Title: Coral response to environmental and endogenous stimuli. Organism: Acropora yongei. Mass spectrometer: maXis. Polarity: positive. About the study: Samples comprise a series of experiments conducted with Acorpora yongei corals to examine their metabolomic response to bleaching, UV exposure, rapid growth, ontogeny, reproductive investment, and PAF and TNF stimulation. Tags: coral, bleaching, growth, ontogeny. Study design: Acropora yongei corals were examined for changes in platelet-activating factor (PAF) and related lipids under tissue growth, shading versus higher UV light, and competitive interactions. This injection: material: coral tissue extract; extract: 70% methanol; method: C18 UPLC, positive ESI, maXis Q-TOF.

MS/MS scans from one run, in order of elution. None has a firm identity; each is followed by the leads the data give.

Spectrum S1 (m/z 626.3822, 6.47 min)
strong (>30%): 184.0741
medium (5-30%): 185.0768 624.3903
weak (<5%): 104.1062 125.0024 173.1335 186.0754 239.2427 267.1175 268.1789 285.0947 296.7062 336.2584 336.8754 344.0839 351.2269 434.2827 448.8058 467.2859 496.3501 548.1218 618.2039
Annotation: Ion formula probably C33H57NO8P+.
Peaks:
  m/z 186.0754 C8H12NO4+

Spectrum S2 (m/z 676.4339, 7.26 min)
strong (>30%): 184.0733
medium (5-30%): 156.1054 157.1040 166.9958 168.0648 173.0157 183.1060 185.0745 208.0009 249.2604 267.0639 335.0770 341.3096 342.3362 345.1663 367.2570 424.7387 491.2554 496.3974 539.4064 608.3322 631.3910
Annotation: A weak lead: PC 30:6, C38H64NO8P, [M+H-H2O]+. (p = 0.58).
Peaks:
  m/z 168.0648 C8H10NO3+
  m/z 184.0733 C5H15NO4P+
  m/z 249.2604 C18H33+
  m/z 342.3362 C21H44NO2+
  m/z 491.2554 C27H40O6P+ (C11H23NO lost)

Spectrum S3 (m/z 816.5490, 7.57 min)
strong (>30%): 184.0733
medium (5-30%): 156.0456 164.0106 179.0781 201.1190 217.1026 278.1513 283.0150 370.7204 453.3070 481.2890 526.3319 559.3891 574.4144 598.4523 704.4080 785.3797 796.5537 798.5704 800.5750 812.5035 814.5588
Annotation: Ion formula probably C47H79NO8P+.
Peaks:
  m/z 156.0456 C10H6NO+
  m/z 164.0106 C4H7NO4P+
  m/z 184.0733 C5H15NO4P+
  m/z 217.1026 C17H13+
  m/z 283.0150 C15H8O4P+
  m/z 559.3891 C34H56O4P+

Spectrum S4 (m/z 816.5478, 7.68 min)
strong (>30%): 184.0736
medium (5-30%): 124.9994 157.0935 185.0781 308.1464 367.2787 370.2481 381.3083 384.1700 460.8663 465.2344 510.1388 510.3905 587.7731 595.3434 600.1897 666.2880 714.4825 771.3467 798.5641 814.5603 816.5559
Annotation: Ion formula probably C47H79NO8P+.
Peaks:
  m/z 124.9994 C2H6O4P+
  m/z 370.2481 C20H37NO3P+
  m/z 381.3083 C20H46O4P+
  m/z 595.3434 C32H52O8P+
  m/z 714.4825 C42H69NO6P+ (C5H10O2 lost)
  m/z 816.5559 precursor

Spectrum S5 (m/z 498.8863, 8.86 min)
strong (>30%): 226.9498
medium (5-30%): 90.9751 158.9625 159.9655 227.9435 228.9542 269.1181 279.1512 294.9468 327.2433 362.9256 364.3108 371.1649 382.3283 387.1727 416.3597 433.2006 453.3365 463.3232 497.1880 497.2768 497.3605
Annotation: Likely inorganic or metal-containing ion. This scan alone may not settle the call. (p = 0.75)

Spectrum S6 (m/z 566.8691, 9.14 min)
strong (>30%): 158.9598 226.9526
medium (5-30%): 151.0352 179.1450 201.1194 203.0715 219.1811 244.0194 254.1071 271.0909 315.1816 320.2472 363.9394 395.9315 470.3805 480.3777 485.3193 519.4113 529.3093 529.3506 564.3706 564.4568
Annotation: Likely inorganic or metal-containing ion. This scan alone may not settle the call. (p = 0.73)

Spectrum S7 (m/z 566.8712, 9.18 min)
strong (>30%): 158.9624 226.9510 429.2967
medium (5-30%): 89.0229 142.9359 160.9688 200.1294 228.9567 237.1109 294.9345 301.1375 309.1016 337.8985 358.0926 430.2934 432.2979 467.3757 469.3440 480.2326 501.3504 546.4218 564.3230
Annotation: Likely inorganic or metal-containing ion. This scan alone may not settle the call. (p = 0.75)

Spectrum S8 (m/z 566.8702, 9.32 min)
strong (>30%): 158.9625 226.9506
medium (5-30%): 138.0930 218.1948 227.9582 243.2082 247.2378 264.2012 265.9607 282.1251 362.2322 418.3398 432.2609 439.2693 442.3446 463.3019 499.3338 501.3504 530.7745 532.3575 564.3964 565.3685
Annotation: Likely inorganic or metal-containing ion. This scan alone may not settle the call. (p = 0.75)

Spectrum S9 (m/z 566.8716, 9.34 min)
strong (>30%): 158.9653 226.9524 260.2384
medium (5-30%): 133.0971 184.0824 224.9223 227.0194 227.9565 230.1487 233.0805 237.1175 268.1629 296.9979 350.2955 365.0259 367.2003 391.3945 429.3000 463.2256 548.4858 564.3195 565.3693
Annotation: Likely inorganic or metal-containing ion. This scan alone may not settle the call. (p = 0.72)

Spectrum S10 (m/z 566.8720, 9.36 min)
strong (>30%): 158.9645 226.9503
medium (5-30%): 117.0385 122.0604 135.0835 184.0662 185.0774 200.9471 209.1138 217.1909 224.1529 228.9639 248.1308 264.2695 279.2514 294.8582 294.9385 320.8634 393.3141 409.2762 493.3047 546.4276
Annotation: Likely inorganic or metal-containing ion. This scan alone may not settle the call. (p = 0.78)

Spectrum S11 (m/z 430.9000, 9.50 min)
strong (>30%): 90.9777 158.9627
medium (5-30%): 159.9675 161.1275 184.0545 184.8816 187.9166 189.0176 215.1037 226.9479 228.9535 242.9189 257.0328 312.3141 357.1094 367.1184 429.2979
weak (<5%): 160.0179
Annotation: Likely inorganic or metal-containing ion. This scan alone may not settle the call. (p = 0.56)

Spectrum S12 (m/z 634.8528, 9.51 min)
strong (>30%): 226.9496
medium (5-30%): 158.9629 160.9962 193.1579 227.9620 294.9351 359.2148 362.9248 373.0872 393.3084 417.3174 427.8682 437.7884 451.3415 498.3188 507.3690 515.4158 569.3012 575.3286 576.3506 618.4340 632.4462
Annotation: Likely inorganic or metal-containing ion. This scan alone may not settle the call. (p = 0.72)

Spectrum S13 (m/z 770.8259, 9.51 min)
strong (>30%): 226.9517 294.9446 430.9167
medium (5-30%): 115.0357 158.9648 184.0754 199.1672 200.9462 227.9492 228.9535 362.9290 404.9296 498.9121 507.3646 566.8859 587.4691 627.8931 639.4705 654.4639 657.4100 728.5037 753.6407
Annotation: Probably not a sample metabolite as such: salt cluster ion, C8H13O23S2Na10+. This scan alone may not settle the call. (p = 0.78)

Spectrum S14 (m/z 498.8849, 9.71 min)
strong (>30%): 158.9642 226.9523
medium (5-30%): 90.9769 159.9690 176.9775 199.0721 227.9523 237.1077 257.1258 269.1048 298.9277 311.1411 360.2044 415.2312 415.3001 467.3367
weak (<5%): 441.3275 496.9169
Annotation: Likely inorganic or metal-containing ion. (p = 0.80)

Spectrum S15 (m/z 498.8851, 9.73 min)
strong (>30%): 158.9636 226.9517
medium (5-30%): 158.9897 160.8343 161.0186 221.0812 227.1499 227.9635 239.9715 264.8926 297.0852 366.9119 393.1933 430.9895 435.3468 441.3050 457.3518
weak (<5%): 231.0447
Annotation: Likely inorganic or metal-containing ion. This scan alone may not settle the call. (p = 0.78)

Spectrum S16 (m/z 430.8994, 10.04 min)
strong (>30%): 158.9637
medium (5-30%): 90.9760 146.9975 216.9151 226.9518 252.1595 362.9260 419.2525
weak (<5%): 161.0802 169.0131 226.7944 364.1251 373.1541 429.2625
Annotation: Likely inorganic or metal-containing ion. (p = 0.80)

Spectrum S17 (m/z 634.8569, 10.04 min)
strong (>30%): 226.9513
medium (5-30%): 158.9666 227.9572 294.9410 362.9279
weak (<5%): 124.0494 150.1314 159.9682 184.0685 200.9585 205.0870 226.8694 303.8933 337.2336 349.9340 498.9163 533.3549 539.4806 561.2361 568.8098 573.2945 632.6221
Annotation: Likely inorganic or metal-containing ion. (p = 0.80)

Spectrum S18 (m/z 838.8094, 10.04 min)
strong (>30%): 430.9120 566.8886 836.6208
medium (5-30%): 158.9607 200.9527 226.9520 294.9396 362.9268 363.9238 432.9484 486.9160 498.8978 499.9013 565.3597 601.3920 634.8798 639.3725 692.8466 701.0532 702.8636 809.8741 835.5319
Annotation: Probably not a sample metabolite as such: salt cluster ion, C9H11N2O25Na11K+. This scan alone may not settle the call. (p = 0.68)

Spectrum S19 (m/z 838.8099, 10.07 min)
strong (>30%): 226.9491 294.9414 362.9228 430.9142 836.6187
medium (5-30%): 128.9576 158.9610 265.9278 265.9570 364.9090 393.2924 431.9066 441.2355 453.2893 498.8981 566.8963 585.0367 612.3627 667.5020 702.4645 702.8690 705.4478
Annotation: Probably not a sample metabolite as such: salt cluster ion, C9H11N2O25Na11K+. This scan alone may not settle the call. (p = 0.69)

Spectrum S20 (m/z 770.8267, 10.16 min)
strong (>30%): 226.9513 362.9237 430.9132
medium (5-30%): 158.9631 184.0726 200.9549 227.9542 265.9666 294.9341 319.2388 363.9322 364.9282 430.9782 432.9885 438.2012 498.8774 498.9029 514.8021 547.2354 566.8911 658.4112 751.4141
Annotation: Probably not a sample metabolite as such: salt cluster ion, C8H13O23S2Na10+. (p = 0.84)

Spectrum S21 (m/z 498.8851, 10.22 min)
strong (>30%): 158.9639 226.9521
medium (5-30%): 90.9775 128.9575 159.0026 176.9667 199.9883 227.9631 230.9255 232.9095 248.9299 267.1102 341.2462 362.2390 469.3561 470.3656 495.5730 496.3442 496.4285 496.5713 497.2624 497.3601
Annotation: Likely inorganic or metal-containing ion. (p = 0.80)

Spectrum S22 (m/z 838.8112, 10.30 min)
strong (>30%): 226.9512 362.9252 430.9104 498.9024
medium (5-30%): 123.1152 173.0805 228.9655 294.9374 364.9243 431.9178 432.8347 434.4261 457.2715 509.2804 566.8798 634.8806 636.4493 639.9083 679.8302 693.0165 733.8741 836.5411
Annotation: Probably not a sample metabolite as such: salt cluster ion, C9H11N2O25Na11K+. This scan alone may not settle the call. (p = 0.67)
